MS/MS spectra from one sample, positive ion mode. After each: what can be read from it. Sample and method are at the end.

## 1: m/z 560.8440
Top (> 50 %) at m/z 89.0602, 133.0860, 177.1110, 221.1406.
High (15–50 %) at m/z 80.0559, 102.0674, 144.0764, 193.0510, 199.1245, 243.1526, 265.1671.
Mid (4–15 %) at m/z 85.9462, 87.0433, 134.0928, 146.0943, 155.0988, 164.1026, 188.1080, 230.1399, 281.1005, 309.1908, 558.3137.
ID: Small ions: 133.0860 C6H13O3+, 89.0602 C4H9O2+, 87.0433 C4H7O2+. Possible markers: 133.0860 (polyethylene glycol unit), 89.0602 (polyethylene glycol unit). Formula: undetermined. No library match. It comes off at 3.5 min.

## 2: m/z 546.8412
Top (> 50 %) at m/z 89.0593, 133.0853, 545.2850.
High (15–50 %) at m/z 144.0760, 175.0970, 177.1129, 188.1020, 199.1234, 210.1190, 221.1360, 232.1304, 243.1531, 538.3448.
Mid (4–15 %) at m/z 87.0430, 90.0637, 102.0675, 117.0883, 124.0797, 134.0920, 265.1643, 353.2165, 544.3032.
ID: Small ions: 144.0760 C5H10N3O2+, 89.0593 C4H9O2+, 87.0430 C4H7O2+. Possible markers: 89.0593 (polyethylene glycol unit). Formula: undetermined. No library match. It comes off at 3.5 min.

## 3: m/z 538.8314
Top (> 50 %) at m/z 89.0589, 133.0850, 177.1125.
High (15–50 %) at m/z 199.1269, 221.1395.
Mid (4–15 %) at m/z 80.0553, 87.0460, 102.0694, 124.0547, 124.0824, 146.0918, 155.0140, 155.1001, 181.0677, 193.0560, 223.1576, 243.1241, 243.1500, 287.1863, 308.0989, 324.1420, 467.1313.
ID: Small ions: 146.0918 C5H12N3O2+, 89.0589 C4H9O2+. Possible markers: 89.0589 (polyethylene glycol unit). Formula: undetermined. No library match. It comes off at 3.5 min.

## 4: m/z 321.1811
Top (> 50 %) at m/z 168.1026 [C9H14NO2+], 303.1689 [C17H23N2O3+ (loss of H2O)], 321.1807 [C17H25N2O4+ (precursor)].
High (15–50 %) at m/z 126.0905 [C7H12NO+], 136.0765, 150.0900, 151.0968 [C6H15O4+], 178.0848 [C10H12NO2+], 196.0958 [C10H14NO3+], 275.1772, 293.1865 [C16H25N2O3+ (loss of CO)].
Mid (4–15 %) at m/z 81.0606, 83.0832, 108.0789, 131.0823, 167.0897, 179.0874, 197.0902, 261.0579, 261.1609, 294.1892, 304.1705.
ID: Ion formula probably C17H25N2O4+. This scan alone may not settle the call. (p = 0.79). It comes off at 3.5 min.

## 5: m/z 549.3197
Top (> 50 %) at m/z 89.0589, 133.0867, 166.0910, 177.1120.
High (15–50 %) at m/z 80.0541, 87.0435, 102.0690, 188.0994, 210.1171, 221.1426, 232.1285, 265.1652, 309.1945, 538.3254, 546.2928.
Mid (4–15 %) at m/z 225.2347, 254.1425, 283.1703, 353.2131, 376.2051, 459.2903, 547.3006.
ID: Small ions: 89.0589 C4H9O2+, 87.0435 C4H7O2+. Possible markers: 89.0589 (polyethylene glycol unit). Formula: undetermined. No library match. It comes off at 3.5 min.

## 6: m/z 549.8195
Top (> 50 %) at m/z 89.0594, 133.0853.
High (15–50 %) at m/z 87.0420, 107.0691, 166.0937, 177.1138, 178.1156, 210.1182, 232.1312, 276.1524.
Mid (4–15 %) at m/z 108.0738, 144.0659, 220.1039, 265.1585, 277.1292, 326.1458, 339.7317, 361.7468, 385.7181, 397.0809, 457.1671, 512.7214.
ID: Small ions: 144.0659 C6H10NO3+, 107.0691 C4H11O3+, 89.0594 C4H9O2+. Possible markers: 89.0594 (polyethylene glycol unit). Formula: undetermined. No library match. It comes off at 3.5 min.

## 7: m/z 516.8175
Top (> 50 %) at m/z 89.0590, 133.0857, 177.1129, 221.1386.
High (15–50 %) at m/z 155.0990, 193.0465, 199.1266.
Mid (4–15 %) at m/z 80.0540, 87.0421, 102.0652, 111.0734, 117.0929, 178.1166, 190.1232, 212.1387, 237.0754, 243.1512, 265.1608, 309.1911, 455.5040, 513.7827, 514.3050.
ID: Small ions: 102.0652 C3H8N3O+, 89.0590 C4H9O2+. Possible markers: 89.0590 (polyethylene glycol unit). Formula: undetermined. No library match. It comes off at 3.5 min.

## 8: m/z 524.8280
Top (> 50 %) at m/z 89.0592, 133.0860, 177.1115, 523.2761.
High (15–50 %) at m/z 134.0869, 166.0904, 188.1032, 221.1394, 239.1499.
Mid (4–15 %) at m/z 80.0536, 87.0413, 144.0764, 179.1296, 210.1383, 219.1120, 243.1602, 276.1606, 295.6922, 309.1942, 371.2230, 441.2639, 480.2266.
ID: Small ions: 133.0860 C6H13O3+, 89.0592 C4H9O2+. Possible markers: 133.0860 (polyethylene glycol unit), 89.0592 (polyethylene glycol unit). Formula: undetermined. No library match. It comes off at 3.5 min.

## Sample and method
Organism: Homo sapiens
Acquired on: maXis impact HD
Extract: 90% ethanol-water
Material: stool (fecal swab)
Method: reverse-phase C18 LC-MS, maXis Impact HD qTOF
Dataset: American Gut Phase 1 - Metabolomics
Accession: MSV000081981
